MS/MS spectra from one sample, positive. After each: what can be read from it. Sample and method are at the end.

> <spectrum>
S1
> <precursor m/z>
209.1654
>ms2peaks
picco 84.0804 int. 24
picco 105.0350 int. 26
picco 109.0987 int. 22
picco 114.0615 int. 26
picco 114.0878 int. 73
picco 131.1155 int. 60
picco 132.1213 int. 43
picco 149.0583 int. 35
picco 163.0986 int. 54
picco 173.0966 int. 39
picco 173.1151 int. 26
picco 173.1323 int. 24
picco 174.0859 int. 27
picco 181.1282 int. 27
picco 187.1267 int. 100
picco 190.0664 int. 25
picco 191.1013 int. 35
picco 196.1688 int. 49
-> By mass alone: 84.0804 C5H10N+. Commonly read as 84.0804 (lysine or pipecolate immonium), though other structures fit. tR 191 s.

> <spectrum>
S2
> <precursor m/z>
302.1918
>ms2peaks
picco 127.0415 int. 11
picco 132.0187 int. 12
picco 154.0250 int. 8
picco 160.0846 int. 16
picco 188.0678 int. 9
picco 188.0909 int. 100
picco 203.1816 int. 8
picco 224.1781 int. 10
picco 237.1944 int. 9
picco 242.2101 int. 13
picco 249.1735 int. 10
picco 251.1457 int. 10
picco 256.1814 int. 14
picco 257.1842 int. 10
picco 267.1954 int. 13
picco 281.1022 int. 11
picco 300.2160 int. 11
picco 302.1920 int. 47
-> Likely formula C15H27NO5 ([M+H]+, ion C15H28NO5+). Likely class: Carboxylic acids and derivatives. This scan alone may not settle the call. tR 177 s.
Annotated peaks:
- m/z 188.0909 C8H14NO4+

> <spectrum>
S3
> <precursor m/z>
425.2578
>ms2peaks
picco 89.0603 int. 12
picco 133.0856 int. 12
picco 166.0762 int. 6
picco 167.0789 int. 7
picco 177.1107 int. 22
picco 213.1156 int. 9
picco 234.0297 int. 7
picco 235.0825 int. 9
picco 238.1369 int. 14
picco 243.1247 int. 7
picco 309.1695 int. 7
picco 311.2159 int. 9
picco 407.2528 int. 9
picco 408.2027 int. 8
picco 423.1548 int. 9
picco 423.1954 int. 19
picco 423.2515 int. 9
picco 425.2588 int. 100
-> By mass alone: 89.0603 C4H9O2+. Commonly read as 89.0603 (polyethylene glycol unit), though other structures fit. tR 193 s.

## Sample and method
Organism or sample type: Homo sapiens
Mass spectrometer: maXis
Study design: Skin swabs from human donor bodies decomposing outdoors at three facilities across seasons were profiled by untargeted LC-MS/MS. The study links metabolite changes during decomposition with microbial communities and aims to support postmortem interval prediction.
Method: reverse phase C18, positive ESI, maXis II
Treatment: decomposition of donor body outdoors
Clinical group: deceased
Material: skin swab
Extract: 80% methanol
Project: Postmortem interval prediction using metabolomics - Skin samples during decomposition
